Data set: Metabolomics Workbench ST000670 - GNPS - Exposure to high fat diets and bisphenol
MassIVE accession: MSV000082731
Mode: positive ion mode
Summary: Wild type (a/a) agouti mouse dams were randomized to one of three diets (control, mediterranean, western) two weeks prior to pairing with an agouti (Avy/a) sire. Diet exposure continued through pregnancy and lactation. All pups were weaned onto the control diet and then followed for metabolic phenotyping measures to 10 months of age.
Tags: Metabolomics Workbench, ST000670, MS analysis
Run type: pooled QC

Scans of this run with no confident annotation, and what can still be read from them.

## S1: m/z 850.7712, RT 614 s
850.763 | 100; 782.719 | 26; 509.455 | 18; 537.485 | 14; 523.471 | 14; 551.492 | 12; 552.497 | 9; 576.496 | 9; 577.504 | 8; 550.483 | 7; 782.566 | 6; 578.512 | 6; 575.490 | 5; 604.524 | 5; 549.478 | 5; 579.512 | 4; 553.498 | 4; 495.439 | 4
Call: Ion formula probably C53H102NO6+. The selected precursor is its M+2 isotope peak.

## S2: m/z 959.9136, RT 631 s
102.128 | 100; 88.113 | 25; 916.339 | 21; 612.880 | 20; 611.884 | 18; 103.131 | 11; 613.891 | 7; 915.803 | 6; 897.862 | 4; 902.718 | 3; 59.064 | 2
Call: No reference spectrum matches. No formula scored well. Low-mass fragments fit 102.128 C6H16N+, 88.113 C5H14N+.

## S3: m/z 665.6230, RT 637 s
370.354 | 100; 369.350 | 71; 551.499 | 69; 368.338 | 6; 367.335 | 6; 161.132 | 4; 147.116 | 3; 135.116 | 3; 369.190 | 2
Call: Composition C46H81O2+; not identified further. Some main peaks are unassigned, so the spectrum may be mixed.

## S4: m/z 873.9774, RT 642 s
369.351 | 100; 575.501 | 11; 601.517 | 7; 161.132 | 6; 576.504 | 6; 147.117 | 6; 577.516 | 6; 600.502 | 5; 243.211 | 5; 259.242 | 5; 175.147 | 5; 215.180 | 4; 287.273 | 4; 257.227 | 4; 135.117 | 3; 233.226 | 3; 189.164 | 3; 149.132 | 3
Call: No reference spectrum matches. No formula scored well. Low-mass fragments fit 161.132 C12H17+, 147.117 C11H15+.

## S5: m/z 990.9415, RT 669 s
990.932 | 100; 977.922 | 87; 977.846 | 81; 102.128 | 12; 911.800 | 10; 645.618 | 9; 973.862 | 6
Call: Ion formula probably C63H124NO6+. A better scan would help confirm this.

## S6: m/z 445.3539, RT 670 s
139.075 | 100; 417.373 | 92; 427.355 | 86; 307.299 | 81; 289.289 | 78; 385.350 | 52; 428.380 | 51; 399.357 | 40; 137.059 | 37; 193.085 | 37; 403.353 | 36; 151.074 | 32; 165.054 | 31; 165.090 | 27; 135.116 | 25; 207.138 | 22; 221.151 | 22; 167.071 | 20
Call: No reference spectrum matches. No formula scored well.

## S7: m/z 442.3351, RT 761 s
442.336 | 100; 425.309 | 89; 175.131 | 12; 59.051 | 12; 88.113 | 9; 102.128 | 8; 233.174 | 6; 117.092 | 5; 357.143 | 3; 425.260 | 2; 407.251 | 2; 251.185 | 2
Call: [M+NH4]+ of C21H44O8; probably PPG (7), CC(O)COC(C)COC(C)COC(C)COC(C)COC(C)COC(C)CO or a near isomer.
Structure candidates for C21H44O8 [M+NH4]+, most likely first: 0.20 PPG (7), CC(O)COC(C)COC(C)COC(C)COC(C)COC(C)COC(C)CO | 0.07 CC(O)COCC(C)OCC(C)OCC(C)OCC(C)OCC(C)OCC(C)O | 0.06 OCCCOCCCOCCCOCCCOCCCOCCCOCCCO | 0.67 none of these
Fragment ions: 442.336 = C21H48NO8+ precursor | 425.309 = C21H45O8+ (loss of NH3) | 233.174 = C12H25O4+ | 117.092 = C6H13O2+

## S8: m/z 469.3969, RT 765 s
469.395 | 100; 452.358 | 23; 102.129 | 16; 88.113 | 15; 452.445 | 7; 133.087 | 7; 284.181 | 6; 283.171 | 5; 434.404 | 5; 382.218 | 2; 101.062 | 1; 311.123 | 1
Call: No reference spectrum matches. No formula scored well. Low-mass fragments fit 102.129 C6H16N+, 88.113 C5H14N+.

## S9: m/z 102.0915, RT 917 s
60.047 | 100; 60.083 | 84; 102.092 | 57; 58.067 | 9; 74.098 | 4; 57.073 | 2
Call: Ion formula probably C5H12NO+.

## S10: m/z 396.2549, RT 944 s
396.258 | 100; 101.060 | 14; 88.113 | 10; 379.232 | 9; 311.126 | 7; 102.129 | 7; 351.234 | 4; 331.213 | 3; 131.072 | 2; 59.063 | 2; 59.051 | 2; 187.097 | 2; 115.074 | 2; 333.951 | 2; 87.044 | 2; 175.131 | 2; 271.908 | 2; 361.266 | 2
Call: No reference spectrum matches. No formula scored well. Precursor loses CH3NO to 351.234. Low-mass fragments fit 88.113 C5H14N+, 87.044 C4H7O2+.

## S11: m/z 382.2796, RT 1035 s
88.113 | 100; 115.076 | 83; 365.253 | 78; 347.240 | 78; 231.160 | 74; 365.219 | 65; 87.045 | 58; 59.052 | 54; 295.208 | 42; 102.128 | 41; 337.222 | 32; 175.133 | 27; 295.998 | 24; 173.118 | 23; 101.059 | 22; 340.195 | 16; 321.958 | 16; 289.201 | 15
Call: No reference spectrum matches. Candidate ion formulas, none certain: C18H40NO7+ 0.67. If C18H40NO7+: assigned ions: 365.253 C18H37O7+, 337.222 C16H33O7+, 289.201 C15H29O5+, 175.133 C9H19O3+, 173.118 C9H17O3+, 115.076 C6H11O2+, 101.059 C5H9O2+, 87.045 C4H7O2+. Precursor loses NH3 to 365.253, C2H7N to 337.222.

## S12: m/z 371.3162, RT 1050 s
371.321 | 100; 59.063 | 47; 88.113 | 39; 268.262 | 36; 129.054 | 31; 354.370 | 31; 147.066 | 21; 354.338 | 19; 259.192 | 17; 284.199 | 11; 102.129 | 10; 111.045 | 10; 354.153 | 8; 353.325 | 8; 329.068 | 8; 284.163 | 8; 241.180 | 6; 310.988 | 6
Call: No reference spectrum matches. No formula scored well. Low-mass fragments fit 111.045 C6H7O2+, 102.129 C6H16N+, 88.113 C5H14N+.

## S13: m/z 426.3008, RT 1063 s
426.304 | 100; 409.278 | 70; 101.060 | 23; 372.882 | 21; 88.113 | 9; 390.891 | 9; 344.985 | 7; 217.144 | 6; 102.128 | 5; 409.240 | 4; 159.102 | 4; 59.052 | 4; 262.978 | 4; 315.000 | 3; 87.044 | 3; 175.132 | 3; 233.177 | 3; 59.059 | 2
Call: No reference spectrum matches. No formula scored well. Low-mass fragments fit 102.128 C6H16N+, 101.060 C5H9O2+, 88.113 C5H14N+.
